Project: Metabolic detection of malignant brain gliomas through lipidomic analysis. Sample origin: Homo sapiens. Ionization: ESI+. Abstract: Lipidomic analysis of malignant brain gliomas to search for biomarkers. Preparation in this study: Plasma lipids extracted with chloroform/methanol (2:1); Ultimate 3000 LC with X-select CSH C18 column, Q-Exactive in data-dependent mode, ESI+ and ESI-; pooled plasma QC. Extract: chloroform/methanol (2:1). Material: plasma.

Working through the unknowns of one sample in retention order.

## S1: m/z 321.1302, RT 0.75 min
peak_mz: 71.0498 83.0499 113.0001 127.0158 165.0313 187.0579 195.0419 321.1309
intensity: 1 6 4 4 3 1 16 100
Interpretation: Ion C15H22NaO6+, likely [M+Na]+ of C15H22O6; structure open. Another ion of the same compound would help confirm this.
Peak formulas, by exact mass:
321.1309 C15H22NaO6+ precursor
187.0579 C6H12NaO5+
127.0158 C7H4NaO+
83.0499 C5H7O+
71.0498 C4H7O+

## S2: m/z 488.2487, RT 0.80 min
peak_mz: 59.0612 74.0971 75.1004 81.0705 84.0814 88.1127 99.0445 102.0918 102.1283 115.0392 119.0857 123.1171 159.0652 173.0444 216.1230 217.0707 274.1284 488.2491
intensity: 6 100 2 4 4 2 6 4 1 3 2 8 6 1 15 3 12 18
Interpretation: Tentative formulas, best first: C23H38NO10+ 0.67. If C23H38NO10+: peaks explained: 274.1284 C12H20NO6+, 216.1230 C10H18NO4+, 159.0652 C7H11O4+, 123.1171 C9H15+, 99.0445 C5H7O2+, 81.0705 C6H9+.

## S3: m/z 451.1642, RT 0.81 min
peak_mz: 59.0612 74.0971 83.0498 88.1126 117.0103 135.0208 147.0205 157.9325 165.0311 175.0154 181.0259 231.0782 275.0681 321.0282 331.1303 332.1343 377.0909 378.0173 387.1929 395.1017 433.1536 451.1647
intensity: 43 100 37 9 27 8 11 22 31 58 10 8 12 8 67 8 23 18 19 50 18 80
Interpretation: Neutral losses: H2O to 433.1536, C4H8 to 395.1017. Small ions: 88.1126 C5H14N+, 74.0971 C4H12N+, 59.0612 C2H7N2+. Tentative formulas, best first: C21H28N2O7P+ 0.19.

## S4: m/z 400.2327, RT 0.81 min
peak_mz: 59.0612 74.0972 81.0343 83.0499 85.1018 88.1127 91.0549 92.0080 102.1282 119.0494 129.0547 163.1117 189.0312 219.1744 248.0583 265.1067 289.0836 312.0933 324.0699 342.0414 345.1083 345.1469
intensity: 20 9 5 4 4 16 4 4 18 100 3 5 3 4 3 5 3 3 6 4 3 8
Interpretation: Ion formula probably C20H34NO7+.
Peak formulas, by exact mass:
163.1117 C11H15O+
119.0494 C8H7O+
91.0549 C7H7+
85.1018 C6H13+
83.0499 C5H7O+
81.0343 C5H5O+

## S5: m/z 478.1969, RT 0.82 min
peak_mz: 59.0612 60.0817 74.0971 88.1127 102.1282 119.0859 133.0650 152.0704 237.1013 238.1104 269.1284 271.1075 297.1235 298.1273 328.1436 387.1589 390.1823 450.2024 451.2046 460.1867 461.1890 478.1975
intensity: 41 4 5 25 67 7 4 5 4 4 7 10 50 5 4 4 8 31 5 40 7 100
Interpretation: Neutral losses: H2O to 460.1867, CO to 450.2024. Tentative formulas, best first: C26H28N3O6+ 0.71. If right, neutral C26H27N3O6, [M+H]+. If C26H28N3O6+: fragments: 460.1867 C26H26N3O5+, 450.2024 C25H28N3O5+, 390.1823 C23H24N3O3+, 297.1235 C17H17N2O3+, 271.1075 C15H15N2O3+, 269.1284 C16H17N2O2+, 152.0704 C8H10NO2+, 133.0650 C9H9O+, 119.0859 C9H11+, 102.1282 C6H16N+, 88.1127 C5H14N+, 74.0971 C4H12N+, 60.0817 C3H10N+, 59.0612 C2H7N2+.

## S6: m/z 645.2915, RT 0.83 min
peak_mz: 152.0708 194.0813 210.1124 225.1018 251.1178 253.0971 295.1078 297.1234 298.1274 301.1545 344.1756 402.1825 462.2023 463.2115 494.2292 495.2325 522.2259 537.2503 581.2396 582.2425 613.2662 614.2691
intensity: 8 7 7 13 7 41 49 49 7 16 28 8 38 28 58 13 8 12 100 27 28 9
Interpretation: Ion C35H41N4O8+, likely [M+H]+ of C35H40N4O8; structure open.
Candidates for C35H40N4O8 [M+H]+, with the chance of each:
0.19 C=CC1=C(C)C(=C(OC)c2[nH]c(C(OC)c3[nH]c(C=C4NC(=O)C(C)=C4C=C)c(C)c3CCC(=O)O)c(CCC(=O)O)c2C)NC1=O
0.81 something else
Peak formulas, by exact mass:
613.2662 C34H37N4O7+ (loss of CH4O)
581.2396 C33H33N4O6+ (loss of C2H8O2)
494.2292 C27H32N3O6+
462.2023 C26H28N3O5+
402.1825 C24H24N3O3+
344.1756 C22H22N3O+
301.1545 C17H21N2O3+
297.1234 C17H17N2O3+
295.1078 C17H15N2O3+
253.0971 C15H13N2O2+
251.1178 C16H15N2O+
225.1018 C14H13N2O+
210.1124 C11H16NO3+
194.0813 C10H12NO3+
152.0708 C8H10NO2+

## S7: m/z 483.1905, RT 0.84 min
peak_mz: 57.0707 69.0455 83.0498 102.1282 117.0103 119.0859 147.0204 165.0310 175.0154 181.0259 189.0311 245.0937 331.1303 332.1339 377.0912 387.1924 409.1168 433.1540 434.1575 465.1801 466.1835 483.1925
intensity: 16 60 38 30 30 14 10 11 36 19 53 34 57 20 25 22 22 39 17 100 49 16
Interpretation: Neutral losses: H2O to 465.1801. Small ions: 119.0859 C9H11+, 102.1282 C6H16N+, 69.0455 C3H5N2+, 57.0707 C4H9+.

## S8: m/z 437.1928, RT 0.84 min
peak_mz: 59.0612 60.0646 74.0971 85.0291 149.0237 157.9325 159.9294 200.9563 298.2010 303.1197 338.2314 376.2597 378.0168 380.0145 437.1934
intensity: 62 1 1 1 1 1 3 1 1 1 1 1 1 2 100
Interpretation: Ion formula probably C24H30NaO6+. A better scan would help confirm this.
